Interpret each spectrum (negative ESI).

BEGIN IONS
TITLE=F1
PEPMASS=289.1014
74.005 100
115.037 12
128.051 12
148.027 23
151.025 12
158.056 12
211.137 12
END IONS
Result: C15H17N2O2S-; most likely C15H18N2O2S as [M-H]-. No structure assigned. A better scan would help confirm this. Observed at 2.1 min.
Structure candidates for C15H18N2O2S [M-H]-, most likely first: CC1(C)CN2C(=O)C(NC(=O)Cc3ccccc3)C2S1 (in silico) 0.18; not listed 0.82
Annotated peaks: 128.051: C9H6N-

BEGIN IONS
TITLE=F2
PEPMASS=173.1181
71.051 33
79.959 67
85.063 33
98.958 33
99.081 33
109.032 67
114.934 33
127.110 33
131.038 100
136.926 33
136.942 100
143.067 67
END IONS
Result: Best ion formula, uncertain: C9H17O3-. Some main peaks are unassigned, so the spectrum may be mixed. Observed at 2.1 min.

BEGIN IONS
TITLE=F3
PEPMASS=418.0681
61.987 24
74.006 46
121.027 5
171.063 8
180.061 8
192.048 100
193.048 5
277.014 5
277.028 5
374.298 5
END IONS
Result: Ranked ion formulas (unconfirmed): C16H15F3N3O5S- (score 0.30, explains 90%). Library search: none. Observed at 2.1 min.

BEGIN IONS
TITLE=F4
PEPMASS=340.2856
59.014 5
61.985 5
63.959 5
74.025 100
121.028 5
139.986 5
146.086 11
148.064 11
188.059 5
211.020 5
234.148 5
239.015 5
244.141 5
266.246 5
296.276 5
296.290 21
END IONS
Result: [M-H]- of C20H39NO3; a weak lead is N-octadecanoyl-glycine, CCCCCCCCCCCCCCCCCC(=O)NCC(=O)O or something close to it. A better scan would help confirm this. Observed at 2.1 min.
Structure candidates for C20H39NO3 [M-H]-, most likely first: N-octadecanoyl-glycine, CCCCCCCCCCCCCCCCCC(=O)NCC(=O)O 0.67; not listed 0.33
Annotated peaks: 121.028: C7H5O2-; 74.025: C2H4NO2-; 59.014: C2H3O2-

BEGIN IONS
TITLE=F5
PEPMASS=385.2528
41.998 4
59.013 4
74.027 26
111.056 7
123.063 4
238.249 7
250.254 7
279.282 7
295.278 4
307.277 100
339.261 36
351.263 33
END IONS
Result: C20H37N2O3S-; most likely C20H38N2O3S as [M-H]-. No structure assigned. Likely class: Carboxylic acids and derivatives. Observed at 2.1 min.
Annotated peaks: 351.263: C20H35N2O3-; 307.277: C19H35N2O-; 279.282: C18H35N2-; 250.254: C17H32N-; 111.056: C5H7N2O-

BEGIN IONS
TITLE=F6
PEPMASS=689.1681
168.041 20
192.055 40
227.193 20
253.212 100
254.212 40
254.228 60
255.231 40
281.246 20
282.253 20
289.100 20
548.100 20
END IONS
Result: Best ion formula, uncertain: C32H34N4NaO8S2-. Another ion of the same compound would help confirm this. The spectrum may be mixed. Observed at 2.1 min.

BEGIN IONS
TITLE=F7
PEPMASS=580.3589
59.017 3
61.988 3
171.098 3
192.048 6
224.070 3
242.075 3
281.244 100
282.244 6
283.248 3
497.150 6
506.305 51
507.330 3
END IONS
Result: Composition C28H55NO9P-; not identified further. A better scan would help confirm this. Some main peaks are unassigned, so the spectrum may be mixed. Observed at 2.2 min.

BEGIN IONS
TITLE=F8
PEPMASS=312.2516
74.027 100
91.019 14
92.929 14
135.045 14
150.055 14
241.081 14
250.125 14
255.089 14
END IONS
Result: Best ion formula, uncertain: C18H34NO3-. A better scan would help confirm this. Some main peaks are unassigned, so the spectrum may be mixed. The spectrum may be mixed. Observed at 2.2 min.

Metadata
Organism: Homo sapiens
Instrument: ABI Sciex 6600 TripleTOF
Preparation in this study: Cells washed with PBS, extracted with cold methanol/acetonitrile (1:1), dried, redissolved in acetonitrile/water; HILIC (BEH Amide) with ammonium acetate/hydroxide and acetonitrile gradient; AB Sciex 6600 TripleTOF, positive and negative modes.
Genotype: wild type
Material: Cultured cells
Strain: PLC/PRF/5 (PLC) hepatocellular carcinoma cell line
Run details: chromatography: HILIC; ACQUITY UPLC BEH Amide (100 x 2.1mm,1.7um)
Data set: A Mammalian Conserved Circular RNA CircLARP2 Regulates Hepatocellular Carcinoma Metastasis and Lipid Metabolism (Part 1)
